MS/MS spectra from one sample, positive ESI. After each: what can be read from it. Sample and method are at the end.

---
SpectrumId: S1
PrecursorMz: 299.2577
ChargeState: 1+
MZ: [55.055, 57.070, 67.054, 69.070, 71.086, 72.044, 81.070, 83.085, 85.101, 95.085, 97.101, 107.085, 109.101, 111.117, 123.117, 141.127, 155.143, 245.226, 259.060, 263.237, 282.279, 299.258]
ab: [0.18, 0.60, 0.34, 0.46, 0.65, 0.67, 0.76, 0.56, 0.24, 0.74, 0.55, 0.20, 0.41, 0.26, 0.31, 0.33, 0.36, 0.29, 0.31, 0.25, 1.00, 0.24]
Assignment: Ion C18H35O3+, likely [M+H]+ of C18H34O3; structure open. Likely class: Fatty Acyls. Observed at 374 s.
Annotated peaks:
55.055 C4H7+
57.070 C4H9+
67.054 C5H7+
69.070 C5H9+
71.086 C5H11+
81.070 C6H9+
83.085 C6H11+
85.101 C6H13+
95.085 C7H11+
97.101 C7H13+
107.085 C8H11+
109.101 C8H13+
111.117 C8H15+
123.117 C9H15+
141.127 C9H17O+
155.143 C10H19O+
245.226 C18H29+ (3 H2O lost)
263.237 C18H31O+ (2 H2O lost)
299.258 C18H35O3+ precursor
Chance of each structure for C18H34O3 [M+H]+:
9-Oxooctadecanoic acid, CCCCCCCCCC(=O)CCCCCCCC(=O)O 0.46
10-Oxooctadecanoic acid, CCCCCCCCC(=O)CCCCCCCCC(=O)O 0.05
FA 18:1+1O, CCCCCCCCC1OC1CCCCCCCC(=O)O 0.04
something else 0.45

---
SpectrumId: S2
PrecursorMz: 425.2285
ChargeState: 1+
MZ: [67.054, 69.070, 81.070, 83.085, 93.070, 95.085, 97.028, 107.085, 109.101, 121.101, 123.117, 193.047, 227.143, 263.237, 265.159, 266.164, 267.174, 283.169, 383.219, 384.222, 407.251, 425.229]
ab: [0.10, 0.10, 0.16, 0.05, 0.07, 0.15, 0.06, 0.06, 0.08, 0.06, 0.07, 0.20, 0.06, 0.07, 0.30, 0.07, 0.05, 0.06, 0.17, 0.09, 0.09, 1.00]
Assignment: Ion C24H34NaO5+, likely [M+Na]+ of C24H34O5; structure open. This scan alone may not settle the call. Observed at 366 s.
Annotated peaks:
67.054 C5H7+
69.070 C5H9+
81.070 C6H9+
83.085 C6H11+
93.070 C7H9+
95.085 C7H11+
97.028 C5H5O2+
107.085 C8H11+
109.101 C8H13+
123.117 C9H15+
193.047 C8H10NaO4+
227.143 C16H19O+
263.237 C18H31O+
265.159 C19H21O+
267.174 C19H23O+
283.169 C19H23O2+
383.219 C22H32NaO4+ (C2H2O lost)
425.229 C24H34NaO5+ precursor
Chance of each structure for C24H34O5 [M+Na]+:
Gamabufotalin, CC12CCC(O)CC1CCC1C2C(O)CC2(C)C(c3ccc(=O)oc3)CCC12O 0.14
Telocinobufagin, CC12CCC(O)CC1(O)CCC1C2CCC2(C)C(c3ccc(=O)oc3)CCC12O 0.07
something else 0.79

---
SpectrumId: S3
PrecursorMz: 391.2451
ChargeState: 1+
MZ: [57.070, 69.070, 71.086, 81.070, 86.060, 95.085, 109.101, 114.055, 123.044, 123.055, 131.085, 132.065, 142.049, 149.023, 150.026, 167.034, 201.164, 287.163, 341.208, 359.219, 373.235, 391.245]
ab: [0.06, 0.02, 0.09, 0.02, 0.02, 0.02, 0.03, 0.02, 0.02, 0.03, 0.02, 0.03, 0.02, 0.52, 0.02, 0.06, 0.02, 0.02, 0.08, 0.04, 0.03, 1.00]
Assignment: Tentative composition C21H36NaO5+. This scan alone may not settle the call. Observed at 369 s.
Annotated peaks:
57.070 C4H9+
69.070 C5H9+
71.086 C5H11+
81.070 C6H9+
109.101 C8H13+
149.023 C8H5O3+
167.034 C8H7O4+
359.219 C20H32NaO4+ (CH4O lost)
373.235 C21H34NaO4+ (H2O lost)
391.245 C21H36NaO5+ precursor

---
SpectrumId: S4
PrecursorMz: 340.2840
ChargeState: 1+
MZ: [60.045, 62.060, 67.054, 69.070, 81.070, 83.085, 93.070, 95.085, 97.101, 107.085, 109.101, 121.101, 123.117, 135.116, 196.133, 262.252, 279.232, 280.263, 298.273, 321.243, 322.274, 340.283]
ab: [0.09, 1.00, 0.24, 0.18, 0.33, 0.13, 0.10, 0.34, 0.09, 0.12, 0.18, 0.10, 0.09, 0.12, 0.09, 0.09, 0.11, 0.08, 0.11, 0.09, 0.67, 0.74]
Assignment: A weak lead: NAE 18:2;O, C20H37NO3, [M+H]+. Observed at 377 s.
Annotated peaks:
60.045 C2H6NO+
62.060 C2H8NO+
67.054 C5H7+
69.070 C5H9+
81.070 C6H9+
83.085 C6H11+
93.070 C7H9+
95.085 C7H11+
97.101 C7H13+
107.085 C8H11+
109.101 C8H13+
123.117 C9H15+
135.116 C10H15+
196.133 C11H18NO2+
262.252 C18H32N+ (C2H6O3 lost)
279.232 C18H31O2+ (C2H7NO lost)
280.263 C18H34NO+ (C2H4O2 lost)
298.273 C18H36NO2+ (C2H2O lost)
322.274 C20H36NO2+ (H2O lost)
340.283 C20H38NO3+ precursor

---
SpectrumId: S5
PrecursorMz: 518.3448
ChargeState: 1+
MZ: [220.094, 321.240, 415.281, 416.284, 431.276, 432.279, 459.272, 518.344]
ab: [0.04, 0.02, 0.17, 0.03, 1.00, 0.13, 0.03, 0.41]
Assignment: Candidate ion formulas, none certain: C28H49NNaO6+, score 0.15. Observed at 377 s.

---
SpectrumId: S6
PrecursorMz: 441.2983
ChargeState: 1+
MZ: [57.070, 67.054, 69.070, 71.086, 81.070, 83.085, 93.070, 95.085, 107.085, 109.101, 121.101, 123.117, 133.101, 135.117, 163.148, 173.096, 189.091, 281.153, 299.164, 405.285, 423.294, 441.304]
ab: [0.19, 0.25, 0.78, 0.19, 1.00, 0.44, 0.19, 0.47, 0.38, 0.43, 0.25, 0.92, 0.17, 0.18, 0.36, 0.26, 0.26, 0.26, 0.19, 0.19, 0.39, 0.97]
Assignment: Low-mass fragments fit 163.148 C12H19+, 135.117 C10H15+, 133.101 C10H13+, 123.117 C9H15+, 109.101 C8H13+, 107.085 C8H11+, 95.085 C7H11+, 93.070 C7H9+, 83.085 C6H11+, 81.070 C6H9+, 71.086 C5H11+, 69.070 C5H9+, 67.054 C5H7+, 57.070 C4H9+. Candidate ion formulas, none certain: C28H41O4+, score 0.41. Observed at 365 s.

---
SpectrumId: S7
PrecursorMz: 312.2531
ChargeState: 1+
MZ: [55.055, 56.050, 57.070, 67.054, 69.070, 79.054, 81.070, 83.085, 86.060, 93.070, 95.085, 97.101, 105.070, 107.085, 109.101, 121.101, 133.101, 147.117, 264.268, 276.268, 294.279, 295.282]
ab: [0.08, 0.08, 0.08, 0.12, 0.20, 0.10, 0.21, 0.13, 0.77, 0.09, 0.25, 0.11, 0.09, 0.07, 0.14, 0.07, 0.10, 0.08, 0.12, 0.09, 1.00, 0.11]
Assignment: Tentative composition C18H34NO3+. Observed at 371 s.
Annotated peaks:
55.055 C4H7+
57.070 C4H9+
67.054 C5H7+
69.070 C5H9+
79.054 C6H7+
81.070 C6H9+
83.085 C6H11+
93.070 C7H9+
95.085 C7H11+
97.101 C7H13+
105.070 C8H9+
107.085 C8H11+
109.101 C8H13+
133.101 C10H13+
147.117 C11H15+

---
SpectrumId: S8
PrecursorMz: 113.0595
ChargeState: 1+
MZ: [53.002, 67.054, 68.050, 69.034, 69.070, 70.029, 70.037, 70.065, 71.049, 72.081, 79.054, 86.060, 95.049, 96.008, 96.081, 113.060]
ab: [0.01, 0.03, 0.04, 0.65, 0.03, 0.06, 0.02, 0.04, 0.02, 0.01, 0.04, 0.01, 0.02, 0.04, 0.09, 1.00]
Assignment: [M+H-H2O]+ of C6H10O3; best candidate, uncertain: (Hydroxyethyl)methacrylate, C=C(C)C(=O)OCCO. Observed at 358 s.
Annotated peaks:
67.054 C5H7+ (CH2O2 lost)
69.034 C4H5O+ (C2H4O lost)
69.070 C5H9+ (CO2 lost)
113.060 C6H9O2+ precursor
Chance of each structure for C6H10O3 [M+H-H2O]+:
(Hydroxyethyl)methacrylate, C=C(C)C(=O)OCCO 0.67
something else 0.33

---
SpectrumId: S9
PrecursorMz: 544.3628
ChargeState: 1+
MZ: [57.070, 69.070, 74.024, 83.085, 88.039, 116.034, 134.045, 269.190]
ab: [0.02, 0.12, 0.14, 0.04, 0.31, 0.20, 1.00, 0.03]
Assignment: Tentative composition C32H50NO6+. This scan alone may not settle the call. Observed at 376 s.
Annotated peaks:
69.070 C5H9+
74.024 C2H4NO2+
88.039 C3H6NO2+
116.034 C4H6NO3+
134.045 C4H8NO4+

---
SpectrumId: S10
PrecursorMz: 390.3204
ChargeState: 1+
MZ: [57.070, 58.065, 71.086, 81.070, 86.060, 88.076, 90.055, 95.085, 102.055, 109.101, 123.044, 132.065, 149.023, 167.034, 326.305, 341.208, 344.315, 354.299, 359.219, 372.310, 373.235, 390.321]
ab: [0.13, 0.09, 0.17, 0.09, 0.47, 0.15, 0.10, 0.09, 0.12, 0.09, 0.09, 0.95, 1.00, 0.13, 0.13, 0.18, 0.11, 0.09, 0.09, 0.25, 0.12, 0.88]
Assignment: Ion C21H44NO5+, likely [M+H]+ of C21H43NO5; structure open. Observed at 365 s.
Annotated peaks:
57.070 C4H9+
58.065 C3H8N+
71.086 C5H11+
81.070 C6H9+
86.060 C4H8NO+
88.076 C4H10NO+
90.055 C3H8NO2+
95.085 C7H11+
102.055 C4H8NO2+
109.101 C8H13+
123.044 C7H7O2+
132.065 C5H10NO3+
326.305 C20H40NO2+ (CH2O2 + H2O lost)
344.315 C20H42NO3+ (CH2O2 lost)
354.299 C21H40NO3+ (2 H2O lost)
372.310 C21H42NO4+ (H2O lost)
390.321 C21H44NO5+ precursor

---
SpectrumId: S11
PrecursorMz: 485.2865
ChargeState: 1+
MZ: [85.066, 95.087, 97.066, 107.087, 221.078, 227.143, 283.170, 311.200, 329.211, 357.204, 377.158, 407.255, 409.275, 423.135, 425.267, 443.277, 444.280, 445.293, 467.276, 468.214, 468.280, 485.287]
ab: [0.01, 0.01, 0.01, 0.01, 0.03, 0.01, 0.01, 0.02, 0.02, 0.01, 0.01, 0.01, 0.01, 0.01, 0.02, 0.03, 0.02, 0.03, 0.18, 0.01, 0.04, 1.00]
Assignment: Ion C27H42NaO6+, likely [M+Na]+ of C27H42O6; structure open. Observed at 360 s.
Annotated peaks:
221.078 C10H14NaO4+
227.143 C16H19O+
283.170 C19H23O2+
311.200 C21H27O2+
329.211 C21H29O3+
357.204 C20H30NaO4+
407.255 C25H36NaO3+ (C2H6O3 lost)
425.267 C27H37O4+ (H5NaO2 lost)
443.277 C25H40NaO5+ (C2H2O lost)
445.293 C27H41O5+ (HNaO lost)
467.276 C27H40NaO5+ (H2O lost)
485.287 C27H42NaO6+ precursor
Chance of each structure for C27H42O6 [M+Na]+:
3-dehydroecdysone, CC(C(O)CCC(C)(C)O)C1CCC2(O)C3=CC(=O)C4CC(=O)C(O)CC4(C)C3CCC12C 0.15
Podecdysone B, CC(C)(O)CCC(O)C(C)(O)C1CC=C2C3=C(CCC21C)C1(C)CC(O)C(O)CC1C(=O)C3 0.07
shidasterone, CC1(C)CCC(C(C)(O)C2CCC3(O)C4=CC(=O)C5CC(O)C(O)CC5(C)C4CCC23C)O1 0.06
something else 0.72

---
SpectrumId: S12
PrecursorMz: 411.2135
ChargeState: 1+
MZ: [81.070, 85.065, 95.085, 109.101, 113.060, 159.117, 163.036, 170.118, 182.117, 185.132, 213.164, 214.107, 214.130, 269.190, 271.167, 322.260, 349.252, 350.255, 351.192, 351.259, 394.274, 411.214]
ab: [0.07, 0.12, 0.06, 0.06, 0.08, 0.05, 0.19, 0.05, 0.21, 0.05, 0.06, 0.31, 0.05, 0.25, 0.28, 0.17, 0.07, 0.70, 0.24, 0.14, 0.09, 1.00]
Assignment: Ion C23H32NaO5+, likely [M+Na]+ of C23H32O5; structure open. Observed at 374 s.

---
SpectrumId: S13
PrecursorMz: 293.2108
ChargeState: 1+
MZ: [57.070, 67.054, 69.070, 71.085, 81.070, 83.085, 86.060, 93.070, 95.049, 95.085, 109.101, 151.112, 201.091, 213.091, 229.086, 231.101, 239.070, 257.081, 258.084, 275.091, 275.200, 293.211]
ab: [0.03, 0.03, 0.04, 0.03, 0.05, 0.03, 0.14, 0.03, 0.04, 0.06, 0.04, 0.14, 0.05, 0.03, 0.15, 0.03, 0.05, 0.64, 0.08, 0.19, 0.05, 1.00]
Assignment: Composition C18H29O3+; not identified further. Observed at 372 s.

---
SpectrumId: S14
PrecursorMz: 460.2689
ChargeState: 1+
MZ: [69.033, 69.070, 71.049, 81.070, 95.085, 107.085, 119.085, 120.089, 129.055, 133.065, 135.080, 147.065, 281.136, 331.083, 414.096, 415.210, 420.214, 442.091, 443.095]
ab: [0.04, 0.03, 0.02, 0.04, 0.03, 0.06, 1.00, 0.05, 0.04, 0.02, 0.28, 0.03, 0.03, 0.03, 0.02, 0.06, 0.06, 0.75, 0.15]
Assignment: Tentative composition C26H38NO6+. This scan alone may not settle the call. Observed at 359 s.
Annotated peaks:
69.033 C4H5O+
107.085 C8H11+
119.085 C9H11+
135.080 C9H11O+
415.210 C24H31O6+ (C2H7N lost)

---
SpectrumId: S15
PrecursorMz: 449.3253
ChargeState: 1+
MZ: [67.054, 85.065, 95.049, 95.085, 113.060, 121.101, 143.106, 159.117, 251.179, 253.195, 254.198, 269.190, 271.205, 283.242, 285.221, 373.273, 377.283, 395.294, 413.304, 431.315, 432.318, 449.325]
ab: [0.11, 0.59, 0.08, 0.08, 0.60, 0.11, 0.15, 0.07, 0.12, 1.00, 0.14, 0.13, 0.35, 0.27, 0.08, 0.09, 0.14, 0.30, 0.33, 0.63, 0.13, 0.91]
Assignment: Tentative composition C27H45O5+. Observed at 363 s.
Annotated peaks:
67.054 C5H7+
85.065 C5H9O+
95.049 C6H7O+
95.085 C7H11+
113.060 C6H9O2+
143.106 C8H15O2+
159.117 C12H15+
271.205 C19H27O+
283.242 C21H31+
285.221 C20H29O+
373.273 C24H37O3+ (C3H8O2 lost)
377.283 C27H37O+ (H8O4 lost)
395.294 C27H39O2+ (3 H2O lost)
413.304 C27H41O3+ (2 H2O lost)
431.315 C27H43O4+ (H2O lost)
449.325 C27H45O5+ precursor

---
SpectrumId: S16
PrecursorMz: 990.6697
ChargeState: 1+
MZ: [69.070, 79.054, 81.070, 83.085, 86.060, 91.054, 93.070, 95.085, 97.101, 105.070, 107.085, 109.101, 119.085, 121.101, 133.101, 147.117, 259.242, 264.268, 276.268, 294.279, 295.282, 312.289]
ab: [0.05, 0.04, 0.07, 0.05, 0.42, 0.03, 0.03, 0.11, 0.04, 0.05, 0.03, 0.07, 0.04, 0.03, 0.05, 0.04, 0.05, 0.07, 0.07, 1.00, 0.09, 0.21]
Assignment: Low-mass fragments fit 133.101 C10H13+, 109.101 C8H13+, 95.085 C7H11+, 86.060 C4H8NO+, 81.070 C6H9+, 69.070 C5H9+. Observed at 363 s.

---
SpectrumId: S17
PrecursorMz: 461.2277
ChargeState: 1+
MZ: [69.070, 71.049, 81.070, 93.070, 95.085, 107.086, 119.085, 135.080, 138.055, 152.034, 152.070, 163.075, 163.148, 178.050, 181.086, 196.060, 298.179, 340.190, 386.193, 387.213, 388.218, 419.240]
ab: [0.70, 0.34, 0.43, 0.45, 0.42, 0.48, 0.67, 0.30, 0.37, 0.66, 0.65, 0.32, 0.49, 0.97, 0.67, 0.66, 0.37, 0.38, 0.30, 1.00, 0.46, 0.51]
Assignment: Ion C24H33N2O7+, likely [M+H]+ of C24H32N2O7; structure open. Observed at 371 s.
Annotated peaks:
69.070 C5H9+
71.049 C4H7O+
81.070 C6H9+
93.070 C7H9+
95.085 C7H11+
107.086 C8H11+
119.085 C9H11+
135.080 C9H11O+
138.055 C7H8NO2+
152.034 C7H6NO3+
152.070 C8H10NO2+
163.075 C10H11O2+
163.148 C12H19+
178.050 C9H8NO3+
181.086 C10H13O3+
196.060 C9H10NO4+
298.179 C19H24NO2+
340.190 C21H26NO3+

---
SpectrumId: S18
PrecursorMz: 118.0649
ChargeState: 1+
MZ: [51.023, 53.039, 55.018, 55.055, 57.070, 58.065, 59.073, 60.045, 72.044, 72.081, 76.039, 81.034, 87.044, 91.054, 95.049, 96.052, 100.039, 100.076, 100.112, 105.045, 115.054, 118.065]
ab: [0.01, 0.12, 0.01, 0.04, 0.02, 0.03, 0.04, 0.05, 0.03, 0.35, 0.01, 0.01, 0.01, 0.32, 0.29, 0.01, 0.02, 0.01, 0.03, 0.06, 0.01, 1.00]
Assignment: Tentative composition C8H8N+. Observed at 360 s.

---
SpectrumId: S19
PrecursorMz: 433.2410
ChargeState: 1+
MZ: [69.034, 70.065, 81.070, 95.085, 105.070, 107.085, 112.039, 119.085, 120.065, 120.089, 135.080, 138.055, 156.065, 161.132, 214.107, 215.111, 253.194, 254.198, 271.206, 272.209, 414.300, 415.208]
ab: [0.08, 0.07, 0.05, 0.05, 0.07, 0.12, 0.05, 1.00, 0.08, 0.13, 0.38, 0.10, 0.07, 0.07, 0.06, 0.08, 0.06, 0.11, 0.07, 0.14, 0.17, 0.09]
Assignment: Composition C24H34NO6+; not identified further. What was isolated is the M+1 isotope of that ion. Observed at 361 s.

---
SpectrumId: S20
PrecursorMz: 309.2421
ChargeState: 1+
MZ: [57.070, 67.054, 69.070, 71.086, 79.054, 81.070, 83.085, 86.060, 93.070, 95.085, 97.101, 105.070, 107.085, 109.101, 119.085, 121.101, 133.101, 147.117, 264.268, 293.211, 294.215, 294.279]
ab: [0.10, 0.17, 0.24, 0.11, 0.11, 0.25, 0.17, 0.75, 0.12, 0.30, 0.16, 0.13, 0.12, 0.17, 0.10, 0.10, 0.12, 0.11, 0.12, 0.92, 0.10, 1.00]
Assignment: Composition C19H33O3+; not identified further. Observed at 373 s.
Annotated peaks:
57.070 C4H9+
67.054 C5H7+
69.070 C5H9+
71.086 C5H11+
79.054 C6H7+
81.070 C6H9+
83.085 C6H11+
93.070 C7H9+
95.085 C7H11+
97.101 C7H13+
105.070 C8H9+
107.085 C8H11+
109.101 C8H13+
119.085 C9H11+
133.101 C10H13+
147.117 C11H15+
293.211 C18H29O3+ (CH4 lost)

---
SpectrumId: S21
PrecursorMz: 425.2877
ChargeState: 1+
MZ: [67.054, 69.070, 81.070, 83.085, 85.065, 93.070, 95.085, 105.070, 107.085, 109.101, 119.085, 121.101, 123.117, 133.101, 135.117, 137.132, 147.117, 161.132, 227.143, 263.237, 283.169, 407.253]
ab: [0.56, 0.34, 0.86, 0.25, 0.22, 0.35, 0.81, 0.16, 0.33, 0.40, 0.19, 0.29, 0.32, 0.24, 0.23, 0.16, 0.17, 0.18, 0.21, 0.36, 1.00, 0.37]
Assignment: Low-mass fragments fit 161.132 C12H17+, 147.117 C11H15+, 137.132 C10H17+, 135.117 C10H15+, 133.101 C10H13+, 123.117 C9H15+, 119.085 C9H11+, 109.101 C8H13+, 107.085 C8H11+, 105.070 C8H9+, 95.085 C7H11+, 93.070 C7H9+, 85.065 C5H9O+, 83.085 C6H11+, 81.070 C6H9+, 69.070 C5H9+, 67.054 C5H7+. Observed at 358 s.

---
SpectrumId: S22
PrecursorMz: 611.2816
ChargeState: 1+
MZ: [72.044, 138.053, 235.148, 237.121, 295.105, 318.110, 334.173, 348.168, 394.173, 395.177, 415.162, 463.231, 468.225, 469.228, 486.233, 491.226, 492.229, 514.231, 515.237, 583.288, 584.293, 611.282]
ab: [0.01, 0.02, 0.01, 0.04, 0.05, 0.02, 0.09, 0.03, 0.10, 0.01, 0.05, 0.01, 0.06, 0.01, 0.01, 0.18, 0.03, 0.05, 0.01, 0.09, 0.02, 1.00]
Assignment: Tentative composition C33H40N4NaO6+. Observed at 370 s.
Annotated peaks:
72.044 C3H6NO+
138.053 C5H9NNaO2+
235.148 C18H19+
237.121 C10H18N2NaO3+
295.105 C15H16N2NaO3+
318.110 C18H17NNaO3+
334.173 C15H25N3NaO4+
348.168 C19H23N3NaO2+
394.173 C20H25N3NaO4+
415.162 C23H24N2NaO4+
463.231 C24H32N4NaO4+
468.225 C27H31N3NaO3+
491.226 C25H32N4NaO5+
583.288 C32H40N4NaO5+ (CO lost)
611.282 C33H40N4NaO6+ precursor
Chance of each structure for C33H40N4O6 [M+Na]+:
CC(C)C1NC(=O)C2CCCN2C(=O)C(Cc2ccccc2)NC(=O)C(Cc2ccccc2)OC(=O)C2CCCN2C1=O (in silico) 0.13
something else 0.87

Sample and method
Source: Alternaria
Acquired on: Q Exactive
Time: 3 weeks
Material: fungal culture extract
Extract: ethyl acetate
Method: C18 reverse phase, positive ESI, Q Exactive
Title: Chemical and Genetic Fungal Diversity
Keywords: LCMS, ALTERNARIA
